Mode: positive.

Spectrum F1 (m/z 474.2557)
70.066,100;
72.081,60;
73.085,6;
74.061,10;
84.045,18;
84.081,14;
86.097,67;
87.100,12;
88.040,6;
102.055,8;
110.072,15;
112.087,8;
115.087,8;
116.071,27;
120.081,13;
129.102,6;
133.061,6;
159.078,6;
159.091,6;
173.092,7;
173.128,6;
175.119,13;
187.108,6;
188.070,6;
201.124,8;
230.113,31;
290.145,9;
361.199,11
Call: Best ion formula, uncertain: C20H36N5O8+. A better scan would help confirm this. Estimated probability 0.71. RT = 7.6 min.
Peak assignments: 361.199: C16H29N2O7+; 230.113: C9H16N3O4+; 201.124: C9H17N2O3+; 188.070: C11H10NO2+; 187.108: C8H15N2O3+; 175.119: C6H15N4O2+; 173.128: C8H17N2O2+; 173.092: C7H13N2O3+; 133.061: C4H9N2O3+; 129.102: C6H13N2O+; 120.081: C8H10N+; 116.071: C5H10NO2+; 115.087: C5H11N2O+; 112.087: C5H10N3+; 110.072: C5H8N3+; 102.055: C4H8NO2+; 88.040: C3H6NO2+; 86.097: C5H12N+; 84.081: C5H10N+; 84.045: C4H6NO+; 74.061: C3H8NO+; 72.081: C4H10N+; 70.066: C4H8N+

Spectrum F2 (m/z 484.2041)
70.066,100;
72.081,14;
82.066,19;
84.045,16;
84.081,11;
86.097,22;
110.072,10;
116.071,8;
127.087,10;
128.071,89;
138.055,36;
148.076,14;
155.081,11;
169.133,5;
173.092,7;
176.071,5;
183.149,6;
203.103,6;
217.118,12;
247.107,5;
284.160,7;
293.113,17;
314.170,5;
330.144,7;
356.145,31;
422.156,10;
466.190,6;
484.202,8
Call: Ion C20H30N5O9+, likely [M+H]+ of C20H29N5O9; structure open. A better scan would help confirm this. Estimated probability 0.76. RT = 7.6 min.
Peak assignments: 484.202: precursor; 422.156: C19H24N3O8+ loss of CH6N2O; 356.145: C15H22N3O7+; 293.113: C14H17N2O5+; 217.118: C9H17N2O4+; 203.103: C8H15N2O4+; 183.149: C10H19N2O+; 176.071: C10H10NO2+; 173.092: C7H13N2O3+; 169.133: C9H17N2O+; 155.081: C7H11N2O2+; 148.076: C9H10NO+; 138.055: C7H8NO2+; 128.071: C6H10NO2+; 127.087: C6H11N2O+; 116.071: C5H10NO2+; 110.072: C5H8N3+; 86.097: C5H12N+; 84.081: C5H10N+; 84.045: C4H6NO+; 82.066: C5H8N+; 72.081: C4H10N+; 70.066: C4H8N+
Chance of each structure for C20H29N5O9 [M+H]+: NC(=O)CCC(NC(=O)C(CCC(=O)O)NC(=O)C1CCC(=O)N1)C(=O)N1CCCC1C(=O)O (in silico) 0.10; something else 0.90

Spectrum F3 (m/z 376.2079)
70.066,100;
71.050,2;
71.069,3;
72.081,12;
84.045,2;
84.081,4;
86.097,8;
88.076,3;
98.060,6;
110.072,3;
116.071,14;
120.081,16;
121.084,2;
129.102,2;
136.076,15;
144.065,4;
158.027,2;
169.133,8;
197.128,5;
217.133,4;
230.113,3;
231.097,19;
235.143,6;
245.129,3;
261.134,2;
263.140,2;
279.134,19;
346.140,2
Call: Best ion formula, uncertain: C16H30N3O7+. This ion alone may not settle the call. Estimated probability 0.90. RT = 7.6 min.
Peak assignments: 279.134: C14H19N2O4+ loss of C2H11NO3; 231.097: C9H15N2O5+; 197.128: C10H17N2O2+; 169.133: C9H17N2O+; 144.065: C6H10NO3+; 136.076: C8H10NO+; 120.081: C8H10N+; 116.071: C5H10NO2+; 98.060: C5H8NO+; 86.097: C5H12N+; 72.081: C4H10N+; 70.066: C4H8N+

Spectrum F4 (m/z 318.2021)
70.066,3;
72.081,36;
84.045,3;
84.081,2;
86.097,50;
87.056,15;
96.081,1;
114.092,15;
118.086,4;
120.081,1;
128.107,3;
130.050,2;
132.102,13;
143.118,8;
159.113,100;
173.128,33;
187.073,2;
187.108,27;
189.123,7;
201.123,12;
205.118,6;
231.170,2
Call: [M+H]+ of C14H27N3O5; a weak lead is Ser-Val-Leu, CC(C)CC(NC(=O)C(NC(=O)C(N)CO)C(C)C)C(=O)O or something close to it. Estimated probability 0.52. RT = 7.7 min.
Peak assignments: 205.118: C8H17N2O4+; 201.123: C9H17N2O3+; 189.123: C8H17N2O3+; 187.108: C8H15N2O3+; 173.128: C8H17N2O2+; 159.113: C7H15N2O2+; 143.118: C7H15N2O+; 132.102: C6H14NO2+; 114.092: C6H12NO+; 87.056: C3H7N2O+; 86.097: C5H12N+; 72.081: C4H10N+
Chance of each structure for C14H27N3O5 [M+H]+: Ser-Val-Ile, CCC(C)C(NC(=O)C(NC(=O)C(N)CO)C(C)C)C(=O)O 0.20; Ser-Val-Leu, CC(C)CC(NC(=O)C(NC(=O)C(N)CO)C(C)C)C(=O)O 0.15; Ser-Leu-Val, CC(C)CC(NC(=O)C(N)CO)C(=O)NC(C(=O)O)C(C)C 0.07; something else 0.58

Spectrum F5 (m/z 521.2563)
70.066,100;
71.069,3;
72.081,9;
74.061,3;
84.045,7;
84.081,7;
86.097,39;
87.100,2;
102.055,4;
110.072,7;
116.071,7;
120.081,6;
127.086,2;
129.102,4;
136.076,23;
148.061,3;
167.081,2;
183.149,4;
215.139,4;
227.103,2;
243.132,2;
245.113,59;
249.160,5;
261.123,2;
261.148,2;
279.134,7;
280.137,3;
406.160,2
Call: Small ions: 136.076 C8H10NO+, 120.081 C8H10N+, 116.071 C5H10NO2+, 110.072 C5H8N3+, 86.097 C5H12N+, 84.081 C5H10N+, 84.045 C4H6NO+, 72.081 C4H10N+. Commonly read as 136.076 (tyrosine immonium), 86.097 (leucine or isoleucine immonium), though other structures fit. RT = 7.8 min

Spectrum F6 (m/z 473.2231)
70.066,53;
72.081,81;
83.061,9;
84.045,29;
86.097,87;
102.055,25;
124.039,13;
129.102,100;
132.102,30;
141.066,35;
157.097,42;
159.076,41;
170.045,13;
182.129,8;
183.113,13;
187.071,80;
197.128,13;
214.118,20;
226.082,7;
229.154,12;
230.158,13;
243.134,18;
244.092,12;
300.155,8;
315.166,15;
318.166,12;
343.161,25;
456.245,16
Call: Small ions: 170.045 C7H8NO4+, 159.076 C6H11N2O3+, 157.097 C7H13N2O2+, 141.066 C6H9N2O2+, 132.102 C6H14NO2+, 129.102 C6H13N2O+, 124.039 C6H6NO2+, 102.055 C4H8NO2+, 86.097 C5H12N+, 84.045 C4H6NO+, 83.061 C4H7N2+, 72.081 C4H10N+, 70.066 C4H8N+. Commonly read as 86.097 (leucine or isoleucine immonium), 84.045 (glutamate or glutamine fragment), 70.066 (proline immonium), though other structures fit. RT = 7.8 min

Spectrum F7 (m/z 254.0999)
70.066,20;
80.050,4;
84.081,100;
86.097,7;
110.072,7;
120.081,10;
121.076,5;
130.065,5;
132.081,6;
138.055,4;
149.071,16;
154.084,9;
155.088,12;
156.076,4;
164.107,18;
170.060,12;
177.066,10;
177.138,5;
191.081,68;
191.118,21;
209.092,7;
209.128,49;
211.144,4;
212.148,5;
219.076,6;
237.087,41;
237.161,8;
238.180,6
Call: Best ion formula, uncertain: C10H17NNaO5+. This ion alone may not settle the call. Some main peaks are unassigned, so the spectrum may be mixed. RT = 8.0 min

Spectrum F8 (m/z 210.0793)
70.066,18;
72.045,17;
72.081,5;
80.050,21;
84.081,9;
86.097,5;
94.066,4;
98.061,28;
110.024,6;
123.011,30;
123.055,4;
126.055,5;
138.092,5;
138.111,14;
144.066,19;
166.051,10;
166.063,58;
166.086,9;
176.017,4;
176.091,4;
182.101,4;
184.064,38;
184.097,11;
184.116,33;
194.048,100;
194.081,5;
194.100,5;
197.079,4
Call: Tentatively 3[N-Morpholino]propane sulfonic acid, O=S(=O)(O)CCCN1CCOCC1 (C7H15NO4S, [M+H]+). Estimated probability 0.58. RT = 8.0 min.
Peak assignments: 194.048: C6H12NO4S+ loss of CH4; 184.064: C5H14NO4S+ loss of C2H2; 144.066: C6H10NO3+ loss of CH6OS; 126.055: C6H8NO2+ loss of CH8O2S; 123.011: C3H7O3S+ loss of C4H9NO; 110.024: C5H4NO2+; 98.061: C5H8NO+; 94.066: C6H8N+; 86.097: C5H12N+; 84.081: C5H10N+; 80.050: C5H6N+; 72.081: C4H10N+; 72.045: C3H6NO+; 70.066: C4H8N+
Chance of each structure for C7H15NO4S [M+H]+: 3[N-Morpholino]propane sulfonic acid, O=S(=O)(O)CCCN1CCOCC1 0.58; something else 0.42

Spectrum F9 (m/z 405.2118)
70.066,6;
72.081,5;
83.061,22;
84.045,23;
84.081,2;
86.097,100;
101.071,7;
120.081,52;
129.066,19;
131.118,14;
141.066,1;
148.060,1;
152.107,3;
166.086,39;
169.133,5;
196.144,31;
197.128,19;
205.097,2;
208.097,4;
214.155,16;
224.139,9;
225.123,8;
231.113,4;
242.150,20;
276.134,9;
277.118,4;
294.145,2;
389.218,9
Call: Best ion formula, uncertain: C20H29N4O5+. This ion alone may not settle the call. Estimated probability 0.53. RT = 8.1 min.
Peak assignments: 277.118: C14H17N2O4+; 276.134: C14H18N3O3+; 242.150: C11H20N3O3+; 231.113: C13H15N2O2+; 225.123: C11H17N2O3+; 224.139: C11H18N3O2+; 214.155: C10H20N3O2+; 197.128: C10H17N2O2+; 196.144: C10H18N3O+; 169.133: C9H17N2O+; 166.086: C9H12NO2+; 131.118: C6H15N2O+; 129.066: C5H9N2O2+; 120.081: C8H10N+; 101.071: C4H9N2O+; 86.097: C5H12N+; 84.045: C4H6NO+; 83.061: C4H7N2+; 72.081: C4H10N+; 70.066: C4H8N+

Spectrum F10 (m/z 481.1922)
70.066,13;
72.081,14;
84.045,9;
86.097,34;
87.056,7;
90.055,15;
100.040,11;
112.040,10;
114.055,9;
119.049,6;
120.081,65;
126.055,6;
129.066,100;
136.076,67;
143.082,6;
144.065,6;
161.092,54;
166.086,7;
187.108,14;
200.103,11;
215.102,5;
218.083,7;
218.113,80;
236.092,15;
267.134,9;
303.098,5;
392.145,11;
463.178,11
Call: Small ions: 161.092 C6H13N2O3+, 144.065 C6H10NO3+, 143.082 C6H11N2O2+, 136.076 C8H10NO+, 129.066 C5H9N2O2+, 126.055 C6H8NO2+, 120.081 C8H10N+, 114.055 C5H8NO2+, 112.040 C5H6NO2+, 100.040 C4H6NO2+, 90.055 C3H8NO2+, 87.056 C3H7N2O+, 86.097 C5H12N+, 84.045 C4H6NO+, 72.081 C4H10N+, 70.066 C4H8N+. Commonly read as 136.076 (tyrosine immonium), 120.081 (phenylalanine immonium), 86.097 (leucine or isoleucine immonium), though other structures fit. Candidate ion formulas, none certain: C21H29N4O9+ (score 0.31, explains 96%). RT = 8.1 min

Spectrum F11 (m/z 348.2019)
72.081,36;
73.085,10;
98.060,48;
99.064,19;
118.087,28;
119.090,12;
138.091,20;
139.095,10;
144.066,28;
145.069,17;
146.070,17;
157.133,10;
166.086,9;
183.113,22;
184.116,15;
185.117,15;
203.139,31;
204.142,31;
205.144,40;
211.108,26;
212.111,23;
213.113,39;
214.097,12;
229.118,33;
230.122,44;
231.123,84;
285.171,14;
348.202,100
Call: Small ions: 157.133 C8H17N2O+, 144.066 C6H10NO3+, 138.091 C8H12NO+, 118.087 C5H12NO2+, 98.060 C5H8NO+, 72.081 C4H10N+. RT = 8.1 min

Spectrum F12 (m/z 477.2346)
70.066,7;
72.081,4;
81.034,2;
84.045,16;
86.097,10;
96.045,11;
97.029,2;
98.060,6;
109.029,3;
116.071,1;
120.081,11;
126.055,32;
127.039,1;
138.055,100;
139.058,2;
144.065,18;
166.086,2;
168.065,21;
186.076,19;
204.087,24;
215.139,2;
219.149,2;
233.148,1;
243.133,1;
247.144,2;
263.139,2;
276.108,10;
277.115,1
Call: Best ion formula, uncertain: C23H33N4O7+. This ion alone may not settle the call. Estimated probability 0.51. RT = 8.1 min.
Peak assignments: 276.108: C11H18NO7+; 204.087: C8H14NO5+; 186.076: C8H12NO4+; 168.065: C8H10NO3+; 144.065: C6H10NO3+; 138.055: C7H8NO2+; 126.055: C6H8NO2+; 120.081: C8H10N+; 98.060: C5H8NO+; 96.045: C5H6NO+; 86.097: C5H12N+; 84.045: C4H6NO+; 70.066: C4H8N+

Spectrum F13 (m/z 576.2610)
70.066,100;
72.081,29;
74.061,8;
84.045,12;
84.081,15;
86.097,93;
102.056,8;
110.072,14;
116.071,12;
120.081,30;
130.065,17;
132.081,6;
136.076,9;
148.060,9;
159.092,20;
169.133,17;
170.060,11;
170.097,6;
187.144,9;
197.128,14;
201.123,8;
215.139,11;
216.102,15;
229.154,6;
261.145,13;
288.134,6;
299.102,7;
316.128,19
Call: Small ions: 170.097 C12H12N+, 169.133 C9H17N2O+, 159.092 C10H11N2+, 136.076 C8H10NO+, 132.081 C9H10N+, 130.065 C9H8N+, 120.081 C8H10N+, 116.071 C5H10NO2+, 110.072 C5H8N3+, 102.056 C4H8NO2+, 86.097 C5H12N+, 84.081 C5H10N+, 84.045 C4H6NO+, 74.061 C3H8NO+, 72.081 C4H10N+, 70.066 C4H8N+. Commonly read as 159.092 (tryptophan immonium), 130.065 (indole methylene), 120.081 (phenylalanine immonium), though other structures fit. RT = 8.2 min

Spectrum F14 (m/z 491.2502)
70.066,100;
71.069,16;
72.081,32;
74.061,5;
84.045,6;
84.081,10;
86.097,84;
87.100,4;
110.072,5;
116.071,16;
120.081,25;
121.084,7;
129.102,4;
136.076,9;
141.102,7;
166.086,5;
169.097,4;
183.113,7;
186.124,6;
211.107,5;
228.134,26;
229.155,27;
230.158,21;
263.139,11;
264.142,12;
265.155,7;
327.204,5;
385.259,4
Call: Ion C24H35N4O7+, likely [M+H]+ of C24H34N4O7; structure open. Estimated probability 0.83. RT = 8.2 min.
Peak assignments: 327.204: C15H27N4O4+; 265.155: C14H21N2O3+; 263.139: C14H19N2O3+; 229.155: C11H21N2O3+; 228.134: C10H18N3O3+; 211.107: C10H15N2O3+; 186.124: C8H16N3O2+; 183.113: C9H15N2O2+; 166.086: C9H12NO2+; 141.102: C7H13N2O+; 136.076: C8H10NO+; 120.081: C8H10N+; 116.071: C5H10NO2+; 110.072: C5H8N3+; 86.097: C5H12N+; 84.081: C5H10N+; 84.045: C4H6NO+; 74.061: C3H8NO+; 72.081: C4H10N+; 70.066: C4H8N+
Chance of each structure for C24H34N4O7 [M+H]+: CCC(C)C(NC(=O)C(N)CC(=O)O)C(=O)N1CCCC1C(=O)NC(Cc1ccccc1)C(=O)O 0.07; CC(C)CC(N)C(=O)NC(CC(=O)O)C(=O)N1CCCC1C(=O)NC(Cc1ccccc1)C(=O)O (in silico) 0.03; something else 0.90

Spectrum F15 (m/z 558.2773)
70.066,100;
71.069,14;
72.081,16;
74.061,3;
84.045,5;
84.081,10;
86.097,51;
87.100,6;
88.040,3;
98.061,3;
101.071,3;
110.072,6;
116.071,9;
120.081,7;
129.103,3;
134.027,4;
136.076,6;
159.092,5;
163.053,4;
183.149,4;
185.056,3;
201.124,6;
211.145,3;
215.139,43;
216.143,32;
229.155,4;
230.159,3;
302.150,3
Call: Small ions: 159.092 C10H11N2+, 136.076 C8H10NO+, 120.081 C8H10N+, 116.071 C5H10NO2+, 110.072 C5H8N3+, 86.097 C5H12N+, 84.081 C5H10N+, 84.045 C4H6NO+, 72.081 C4H10N+. Commonly read as 86.097 (leucine or isoleucine immonium), though other structures fit. RT = 8.2 min

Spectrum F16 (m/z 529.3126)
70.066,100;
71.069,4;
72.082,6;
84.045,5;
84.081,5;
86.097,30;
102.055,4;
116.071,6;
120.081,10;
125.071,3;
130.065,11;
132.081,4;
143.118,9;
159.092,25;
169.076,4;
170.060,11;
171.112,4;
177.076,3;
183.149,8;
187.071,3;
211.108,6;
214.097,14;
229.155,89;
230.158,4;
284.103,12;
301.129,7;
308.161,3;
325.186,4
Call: Best ion formula, uncertain: C27H41N6O5+. Estimated probability 0.59. RT = 8.2 min.
Peak assignments: 284.103: C15H14N3O3+; 229.155: C11H21N2O3+; 214.097: C12H12N3O+; 211.108: C10H15N2O3+; 183.149: C10H19N2O+; 171.112: C8H15N2O2+; 170.060: C11H8NO+; 169.076: C11H9N2+; 159.092: C10H11N2+; 143.118: C7H15N2O+; 130.065: C9H8N+; 120.081: C8H10N+; 116.071: C5H10NO2+; 86.097: C5H12N+; 84.081: C5H10N+; 84.045: C4H6NO+; 72.082: C4H10N+; 70.066: C4H8N+

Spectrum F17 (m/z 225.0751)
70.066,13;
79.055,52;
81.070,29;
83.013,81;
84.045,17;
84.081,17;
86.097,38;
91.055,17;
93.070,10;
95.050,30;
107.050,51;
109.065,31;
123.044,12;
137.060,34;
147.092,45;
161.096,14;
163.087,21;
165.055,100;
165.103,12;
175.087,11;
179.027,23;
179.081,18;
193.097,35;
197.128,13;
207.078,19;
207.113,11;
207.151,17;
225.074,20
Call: Neutral losses: C2H4O2 to 165.055. Small ions: 123.044 C7H7O2+, 109.065 C7H9O+, 107.050 C7H7O+, 95.050 C6H7O+, 93.070 C7H9+, 91.055 C7H7+, 84.045 C4H6NO+, 83.013 C4H3O2+, 81.070 C6H9+, 79.055 C6H7+, 70.066 C4H8N+. Commonly read as 91.055 (benzyl or tropylium), 84.045 (glutamate or glutamine fragment), though other structures fit. RT = 8.3 min

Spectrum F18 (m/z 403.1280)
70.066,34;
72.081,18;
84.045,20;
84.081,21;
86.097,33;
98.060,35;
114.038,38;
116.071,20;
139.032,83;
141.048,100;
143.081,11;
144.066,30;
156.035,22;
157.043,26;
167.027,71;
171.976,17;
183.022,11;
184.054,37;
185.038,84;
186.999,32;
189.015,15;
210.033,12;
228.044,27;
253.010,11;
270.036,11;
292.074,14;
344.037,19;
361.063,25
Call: Small ions: 144.066 C6H10NO3+, 143.081 C6H11N2O2+, 116.071 C5H10NO2+, 98.060 C5H8NO+, 86.097 C5H12N+, 84.081 C5H10N+, 84.045 C4H6NO+, 72.081 C4H10N+, 70.066 C4H8N+. Commonly read as 86.097 (leucine or isoleucine immonium), 84.081 (lysine or pipecolate immonium), 84.045 (glutamate or glutamine fragment), though other structures fit. Candidate ion formulas, none certain: C15H23N4O7S+ (score 0.21, explains 92%). RT = 8.3 min

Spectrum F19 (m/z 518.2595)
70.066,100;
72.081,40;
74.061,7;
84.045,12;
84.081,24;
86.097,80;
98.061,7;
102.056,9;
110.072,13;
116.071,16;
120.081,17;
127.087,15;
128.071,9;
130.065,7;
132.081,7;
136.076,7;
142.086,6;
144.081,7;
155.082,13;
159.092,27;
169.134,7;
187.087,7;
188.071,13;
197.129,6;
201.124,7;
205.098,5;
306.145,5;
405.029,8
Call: Small ions: 169.134 C9H17N2O+, 159.092 C10H11N2+, 155.082 C7H11N2O2+, 144.081 C10H10N+, 142.086 C7H12NO2+, 136.076 C8H10NO+, 132.081 C9H10N+, 130.065 C9H8N+, 128.071 C6H10NO2+, 127.087 C6H11N2O+, 120.081 C8H10N+, 116.071 C5H10NO2+, 110.072 C5H8N3+, 102.056 C4H8NO2+, 98.061 C5H8NO+, 86.097 C5H12N+, 84.081 C5H10N+, 84.045 C4H6NO+, 74.061 C3H8NO+, 72.081 C4H10N+. Commonly read as 159.092 (tryptophan immonium), 120.081 (phenylalanine immonium), 86.097 (leucine or isoleucine immonium), though other structures fit. RT = 8.3 min

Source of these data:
Organism or sample type: Streptomyces clavuligerus
Instrument: Q Exactive
Extract: methanol
Genotype: nocE overexpression
Title: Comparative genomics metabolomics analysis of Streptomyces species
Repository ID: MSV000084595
